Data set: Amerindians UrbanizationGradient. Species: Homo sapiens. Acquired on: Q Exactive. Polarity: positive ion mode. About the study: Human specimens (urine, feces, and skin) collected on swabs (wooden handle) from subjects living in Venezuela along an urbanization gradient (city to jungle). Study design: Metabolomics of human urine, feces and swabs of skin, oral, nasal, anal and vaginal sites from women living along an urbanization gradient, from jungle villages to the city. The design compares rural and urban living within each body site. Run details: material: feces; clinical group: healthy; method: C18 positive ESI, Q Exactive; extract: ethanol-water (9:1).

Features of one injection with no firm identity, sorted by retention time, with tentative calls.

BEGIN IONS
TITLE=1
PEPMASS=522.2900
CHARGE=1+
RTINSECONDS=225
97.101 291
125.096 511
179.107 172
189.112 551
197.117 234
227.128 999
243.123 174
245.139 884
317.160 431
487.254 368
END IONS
Ion formula probably C24H44NO11+.
Peak formulas, by exact mass: 97.101: C7H13+; 179.107: C11H15O2+; 189.112: C9H17O4+; 197.117: C11H17O3+; 227.128: C12H19O4+; 243.123: C12H19O5+; 245.139: C12H21O5+; 317.160: C15H25O7+; 487.254: C24H39O10+ (H2O + NH3 lost)

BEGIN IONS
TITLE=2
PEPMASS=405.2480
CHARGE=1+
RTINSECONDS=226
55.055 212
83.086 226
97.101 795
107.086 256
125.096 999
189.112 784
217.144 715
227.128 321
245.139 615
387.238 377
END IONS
Ion formula probably C20H37O8+.
Peak formulas, by exact mass: 55.055: C4H7+; 83.086: C6H11+; 97.101: C7H13+; 107.086: C8H11+; 189.112: C9H17O4+; 217.144: C11H21O4+; 227.128: C12H19O4+; 245.139: C12H21O5+; 387.238: C20H35O7+ (H2O lost)

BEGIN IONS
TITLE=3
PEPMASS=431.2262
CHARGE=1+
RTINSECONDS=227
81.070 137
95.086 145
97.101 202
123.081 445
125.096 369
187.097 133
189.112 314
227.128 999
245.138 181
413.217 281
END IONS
Ion formula probably C21H35O9+.
Peak formulas, by exact mass: 81.070: C6H9+; 95.086: C7H11+; 97.101: C7H13+; 187.097: C9H15O4+; 189.112: C9H17O4+; 227.128: C12H19O4+; 245.138: C12H21O5+; 413.217: C21H33O8+ (H2O lost)

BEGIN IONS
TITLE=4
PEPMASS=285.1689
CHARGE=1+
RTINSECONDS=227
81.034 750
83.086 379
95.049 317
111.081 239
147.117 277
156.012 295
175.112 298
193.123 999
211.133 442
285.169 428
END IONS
Likely formula C15H24O5 ([M+H]+, ion C15H25O5+). Class: Fatty Acyls. (p = 0.72).
Peak formulas, by exact mass: 81.034: C5H5O+; 83.086: C6H11+; 95.049: C6H7O+; 111.081: C7H11O+; 147.117: C11H15+; 175.112: C12H15O+; 193.123: C12H17O2+ (C3H8O3 lost); 211.133: C12H19O3+ (C3H6O2 lost); 285.169: C15H25O5+ (precursor)
Ranked candidates for C15H24O5 [M+H]+: O=C(CCCCCCCc1ccco1)OCC(O)CO (in silico), p=0.11; CCC=CCC1C(=O)CCC1CC(=O)OCC(O)CO, p=0.10; none of these, p=0.79

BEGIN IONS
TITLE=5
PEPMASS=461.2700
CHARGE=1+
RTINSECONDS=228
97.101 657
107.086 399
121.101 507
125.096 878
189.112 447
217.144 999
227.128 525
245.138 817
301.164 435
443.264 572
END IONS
By mass alone: 107.086 C8H11+, 97.101 C7H13+.

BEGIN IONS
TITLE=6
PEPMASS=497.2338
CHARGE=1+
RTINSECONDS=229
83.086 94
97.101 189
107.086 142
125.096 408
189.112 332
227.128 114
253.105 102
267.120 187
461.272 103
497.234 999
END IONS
Ion formula probably C23H38NaO10+. (p = 0.65).
Peak formulas, by exact mass: 83.086: C6H11+; 97.101: C7H13+; 107.086: C8H11+; 189.112: C9H17O4+; 227.128: C12H19O4+; 253.105: C11H18NaO5+; 267.120: C12H20NaO5+; 497.234: C23H38NaO10+ (precursor)

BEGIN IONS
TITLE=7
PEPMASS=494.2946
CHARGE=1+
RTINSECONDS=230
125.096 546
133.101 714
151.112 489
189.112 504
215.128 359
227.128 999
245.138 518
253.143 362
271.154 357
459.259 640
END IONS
Ion formula probably C23H44NO10+.
Peak formulas, by exact mass: 151.112: C10H15O+; 189.112: C9H17O4+; 215.128: C11H19O4+; 227.128: C12H19O4+; 245.138: C12H21O5+; 253.143: C14H21O4+; 271.154: C14H23O5+; 459.259: C23H39O9+ (H2O + NH3 lost)

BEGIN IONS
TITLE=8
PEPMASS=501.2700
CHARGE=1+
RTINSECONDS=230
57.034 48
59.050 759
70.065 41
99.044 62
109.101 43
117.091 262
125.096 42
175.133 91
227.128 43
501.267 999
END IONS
Ion formula probably C25H41O10+. This spectrum alone may not be enough to confirm it. (p = 0.55).
Peak formulas, by exact mass: 57.034: C3H5O+; 59.050: C3H7O+; 99.044: C5H7O2+; 109.101: C8H13+; 117.091: C6H13O2+; 175.133: C9H19O3+; 227.128: C12H19O4+; 501.267: C25H41O10+ (precursor)

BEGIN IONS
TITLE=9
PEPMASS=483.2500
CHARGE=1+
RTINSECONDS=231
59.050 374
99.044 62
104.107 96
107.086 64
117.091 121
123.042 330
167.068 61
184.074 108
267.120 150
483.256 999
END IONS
By mass alone: 107.086 C8H11+, 104.107 C5H14NO+, 59.050 C3H7O+.

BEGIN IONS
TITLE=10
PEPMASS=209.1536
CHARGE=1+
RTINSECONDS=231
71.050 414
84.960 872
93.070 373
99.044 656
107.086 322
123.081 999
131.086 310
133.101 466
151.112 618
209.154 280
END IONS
Likely formula C13H20O2 ([M+H]+, ion C13H21O2+). (p = 0.77).
Peak formulas, by exact mass: 71.050: C4H7O+; 93.070: C7H9+; 99.044: C5H7O2+; 107.086: C8H11+; 131.086: C10H11+ (C3H10O2 lost); 151.112: C10H15O+ (C3H6O lost); 209.154: C13H21O2+ (precursor)
Ranked candidates for C13H20O2 [M+H]+: CC(=O)C=CC12OC1(C)CCCC2(C)C, p=0.11; 3,5,5-trimethyl-4-(3-oxobutyl)cyclohex-2-en-1-one, CC(=O)CCC1C(C)=CC(=O)CC1(C)C, p=0.09; none of these, p=0.80

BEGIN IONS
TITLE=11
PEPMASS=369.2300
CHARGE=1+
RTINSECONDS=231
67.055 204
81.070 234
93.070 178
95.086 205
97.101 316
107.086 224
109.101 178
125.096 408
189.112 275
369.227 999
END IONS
Ion formula probably C20H33O6+. (p = 0.64).
Peak formulas, by exact mass: 67.055: C5H7+; 81.070: C6H9+; 93.070: C7H9+; 95.086: C7H11+; 97.101: C7H13+; 107.086: C8H11+; 109.101: C8H13+; 189.112: C9H17O4+; 369.227: C20H33O6+ (precursor)

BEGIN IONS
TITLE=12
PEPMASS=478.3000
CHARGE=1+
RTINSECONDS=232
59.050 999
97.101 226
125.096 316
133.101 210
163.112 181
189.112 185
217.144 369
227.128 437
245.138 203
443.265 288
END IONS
Likely formula C23H40O9 ([M+NH4]+, ion C23H44NO9+). (p = 0.82).
Peak formulas, by exact mass: 59.050: C3H7O+; 97.101: C7H13+; 163.112: C11H15O+; 189.112: C9H17O4+; 217.144: C11H21O4+; 227.128: C12H19O4+; 245.138: C12H21O5+; 443.265: C23H39O8+ (H2O + NH3 lost)

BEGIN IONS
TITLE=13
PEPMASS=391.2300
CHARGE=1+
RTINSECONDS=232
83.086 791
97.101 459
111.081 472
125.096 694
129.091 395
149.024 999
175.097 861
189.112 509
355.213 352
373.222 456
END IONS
Ion formula probably C19H35O8+.
Peak formulas, by exact mass: 83.086: C6H11+; 97.101: C7H13+; 111.081: C7H11O+; 129.091: C7H13O2+; 149.024: C8H5O3+; 175.097: C8H15O4+; 189.112: C9H17O4+; 355.213: C19H31O6+ (2 H2O lost); 373.222: C19H33O7+ (H2O lost)

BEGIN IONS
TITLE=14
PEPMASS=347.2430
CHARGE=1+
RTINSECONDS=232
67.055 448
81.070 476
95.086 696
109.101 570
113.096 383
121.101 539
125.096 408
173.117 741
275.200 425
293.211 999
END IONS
Mass differences fit 3 H2O to 293.211. By mass alone: 109.101 C8H13+, 95.086 C7H11+, 81.070 C6H9+, 67.055 C5H7+.

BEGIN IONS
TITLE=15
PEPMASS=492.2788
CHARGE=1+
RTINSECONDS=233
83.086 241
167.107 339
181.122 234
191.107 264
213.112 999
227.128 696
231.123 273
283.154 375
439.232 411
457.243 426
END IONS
Ion formula probably C23H42NO10+.
Peak formulas, by exact mass: 83.086: C6H11+; 167.107: C10H15O2+; 181.122: C11H17O2+; 191.107: C12H15O2+; 213.112: C11H17O4+; 227.128: C12H19O4+; 231.123: C11H19O5+; 283.154: C15H23O5+; 439.232: C23H35O8+ (2 H2O + NH3 lost); 457.243: C23H37O9+ (H2O + NH3 lost)

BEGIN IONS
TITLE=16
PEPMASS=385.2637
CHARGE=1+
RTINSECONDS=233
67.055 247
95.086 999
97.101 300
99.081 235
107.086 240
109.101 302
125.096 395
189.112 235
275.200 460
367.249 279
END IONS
By mass alone: 109.101 C8H13+, 107.086 C8H11+, 97.101 C7H13+, 95.086 C7H11+, 67.055 C5H7+.

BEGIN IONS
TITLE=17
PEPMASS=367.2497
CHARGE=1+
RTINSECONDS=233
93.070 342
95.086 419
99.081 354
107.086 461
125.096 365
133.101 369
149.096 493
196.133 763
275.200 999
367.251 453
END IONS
Likely formula C21H34O5 ([M+H]+, ion C21H35O5+). (p = 0.74).
Peak formulas, by exact mass: 93.070: C7H9+; 95.086: C7H11+; 99.081: C6H11O+; 107.086: C8H11+; 149.096: C10H13O+; 275.200: C18H27O2+ (C3H8O3 lost); 367.251: C21H35O5+ (precursor)

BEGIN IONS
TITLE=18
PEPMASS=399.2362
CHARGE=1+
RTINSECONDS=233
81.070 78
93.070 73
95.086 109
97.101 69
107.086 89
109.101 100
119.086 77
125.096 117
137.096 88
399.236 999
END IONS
Likely formula C21H34O7 ([M+H]+, ion C21H35O7+). This scan alone may not settle the call. (p = 0.77).
Peak formulas, by exact mass: 81.070: C6H9+; 93.070: C7H9+; 95.086: C7H11+; 97.101: C7H13+; 107.086: C8H11+; 109.101: C8H13+; 119.086: C9H11+; 137.096: C9H13O+; 399.236: C21H35O7+ (precursor)

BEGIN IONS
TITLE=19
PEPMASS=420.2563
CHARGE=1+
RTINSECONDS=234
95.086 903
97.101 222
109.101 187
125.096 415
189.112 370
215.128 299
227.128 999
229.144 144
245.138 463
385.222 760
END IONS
Ion formula probably C20H38NO8+.
Peak formulas, by exact mass: 95.086: C7H11+; 97.101: C7H13+; 109.101: C8H13+; 189.112: C9H17O4+; 215.128: C11H19O4+; 227.128: C12H19O4+; 229.144: C12H21O4+; 245.138: C12H21O5+; 385.222: C20H33O7+ (H2O + NH3 lost)

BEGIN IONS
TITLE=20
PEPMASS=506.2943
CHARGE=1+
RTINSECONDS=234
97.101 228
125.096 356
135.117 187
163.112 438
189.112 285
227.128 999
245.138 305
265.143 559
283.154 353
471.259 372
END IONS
Likely formula C24H40O10 ([M+NH4]+, ion C24H44NO10+). This scan alone may not settle the call. (p = 0.82).
Peak formulas, by exact mass: 97.101: C7H13+; 135.117: C10H15+; 163.112: C11H15O+; 189.112: C9H17O4+; 227.128: C12H19O4+; 245.138: C12H21O5+; 265.143: C15H21O4+; 283.154: C15H23O5+; 471.259: C24H39O9+ (H2O + NH3 lost)

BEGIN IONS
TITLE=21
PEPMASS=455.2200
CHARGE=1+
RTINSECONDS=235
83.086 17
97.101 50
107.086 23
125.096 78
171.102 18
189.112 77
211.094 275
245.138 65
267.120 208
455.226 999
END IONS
By mass alone: 107.086 C8H11+, 97.101 C7H13+, 83.086 C6H11+.

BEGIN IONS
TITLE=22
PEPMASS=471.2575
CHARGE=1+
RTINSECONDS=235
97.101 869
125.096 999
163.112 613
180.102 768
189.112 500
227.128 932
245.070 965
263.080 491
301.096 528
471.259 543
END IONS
Likely formula C24H38O9 ([M+H]+, ion C24H39O9+). (p = 0.76).
Peak formulas, by exact mass: 97.101: C7H13+; 163.112: C11H15O+; 189.112: C9H17O4+; 227.128: C12H19O4+; 471.259: C24H39O9+ (precursor)

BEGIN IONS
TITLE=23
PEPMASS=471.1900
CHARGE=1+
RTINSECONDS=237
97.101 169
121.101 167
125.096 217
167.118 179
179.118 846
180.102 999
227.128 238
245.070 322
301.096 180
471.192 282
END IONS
By mass alone: 167.118 C9H15N2O+, 97.101 C7H13+.

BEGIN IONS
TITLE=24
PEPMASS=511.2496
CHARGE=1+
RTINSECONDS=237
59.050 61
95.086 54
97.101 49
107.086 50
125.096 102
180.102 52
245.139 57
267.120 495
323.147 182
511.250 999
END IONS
Ion formula probably C24H40NaO10+. (p = 0.88).
Peak formulas, by exact mass: 59.050: C3H7O+; 95.086: C7H11+; 97.101: C7H13+; 107.086: C8H11+; 245.139: C12H21O5+; 267.120: C12H20NaO5+; 323.147: C15H24NaO6+; 511.250: C24H40NaO10+ (precursor)

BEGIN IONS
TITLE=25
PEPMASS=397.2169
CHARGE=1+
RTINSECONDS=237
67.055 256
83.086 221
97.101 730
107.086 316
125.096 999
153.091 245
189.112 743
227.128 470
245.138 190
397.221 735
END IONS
Ion formula probably C19H34NaO7+. This ion alone may not settle the call. (p = 0.55).
Peak formulas, by exact mass: 67.055: C5H7+; 83.086: C6H11+; 97.101: C7H13+; 107.086: C8H11+; 153.091: C9H13O2+; 189.112: C9H17O4+; 227.128: C12H19O4+; 245.138: C12H21O5+; 397.221: C19H34NaO7+ (precursor)

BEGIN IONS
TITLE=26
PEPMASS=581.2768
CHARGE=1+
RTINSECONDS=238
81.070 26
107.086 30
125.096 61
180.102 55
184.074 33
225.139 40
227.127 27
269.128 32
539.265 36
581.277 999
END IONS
Mass differences fit C2H2O to 539.265. By mass alone: 107.086 C8H11+, 81.070 C6H9+.

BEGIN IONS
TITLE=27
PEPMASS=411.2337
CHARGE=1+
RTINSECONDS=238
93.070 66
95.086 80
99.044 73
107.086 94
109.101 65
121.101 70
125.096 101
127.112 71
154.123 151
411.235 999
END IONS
Ion formula probably C20H36NaO7+. This ion alone may not settle the call. (p = 0.79).
Peak formulas, by exact mass: 93.070: C7H9+; 95.086: C7H11+; 99.044: C5H7O2+; 107.086: C8H11+; 109.101: C8H13+; 127.112: C8H15O+; 411.235: C20H36NaO7+ (precursor)

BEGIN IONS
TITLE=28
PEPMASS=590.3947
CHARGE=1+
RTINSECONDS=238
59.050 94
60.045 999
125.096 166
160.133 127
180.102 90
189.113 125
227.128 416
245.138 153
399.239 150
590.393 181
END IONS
By mass alone: 60.045 C2H6NO+, 59.050 C3H7O+.

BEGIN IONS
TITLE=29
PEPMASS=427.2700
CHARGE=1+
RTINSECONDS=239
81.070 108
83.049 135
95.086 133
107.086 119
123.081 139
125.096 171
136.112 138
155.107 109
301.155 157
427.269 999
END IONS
Ion formula probably C23H39O7+. This scan alone may not settle the call. (p = 0.78).
Peak formulas, by exact mass: 81.070: C6H9+; 83.049: C5H7O+; 95.086: C7H11+; 107.086: C8H11+; 155.107: C9H15O2+; 427.269: C23H39O7+ (precursor)

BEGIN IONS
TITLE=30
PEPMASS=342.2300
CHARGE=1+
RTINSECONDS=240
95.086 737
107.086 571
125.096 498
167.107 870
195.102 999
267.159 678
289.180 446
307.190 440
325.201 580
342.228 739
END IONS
By mass alone: 107.086 C8H11+, 95.086 C7H11+.

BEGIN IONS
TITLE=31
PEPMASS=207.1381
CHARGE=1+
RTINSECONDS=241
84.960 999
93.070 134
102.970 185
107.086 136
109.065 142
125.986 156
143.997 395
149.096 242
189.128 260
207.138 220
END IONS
The ion is C13H19O2+. Much of the strong signal is not assigned to this ion.

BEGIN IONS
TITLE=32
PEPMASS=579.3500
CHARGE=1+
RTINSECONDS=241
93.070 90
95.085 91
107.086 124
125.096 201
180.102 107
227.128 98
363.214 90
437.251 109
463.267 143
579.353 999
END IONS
By mass alone: 107.086 C8H11+, 95.085 C7H11+, 93.070 C7H9+.

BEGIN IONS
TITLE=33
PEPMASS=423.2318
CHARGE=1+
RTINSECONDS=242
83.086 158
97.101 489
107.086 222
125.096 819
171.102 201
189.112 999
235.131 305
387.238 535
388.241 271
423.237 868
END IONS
By mass alone: 107.086 C8H11+, 97.101 C7H13+, 83.086 C6H11+.

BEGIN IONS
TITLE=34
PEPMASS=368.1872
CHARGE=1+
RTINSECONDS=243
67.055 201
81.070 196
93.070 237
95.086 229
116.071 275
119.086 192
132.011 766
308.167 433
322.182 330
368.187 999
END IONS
Likely formula C19H29NO4S ([M+H]+, ion C19H30NO4S+). (p = 0.89).
Peak formulas, by exact mass: 67.055: C5H7+; 81.070: C6H9+; 93.070: C7H9+; 95.086: C7H11+; 116.071: C5H10NO2+; 119.086: C9H11+; 132.011: C4H6NO2S+; 308.167: C17H26NO2S+ (C2H4O2 lost); 322.182: C18H28NO2S+ (CH2O2 lost); 368.187: C19H30NO4S+ (precursor)
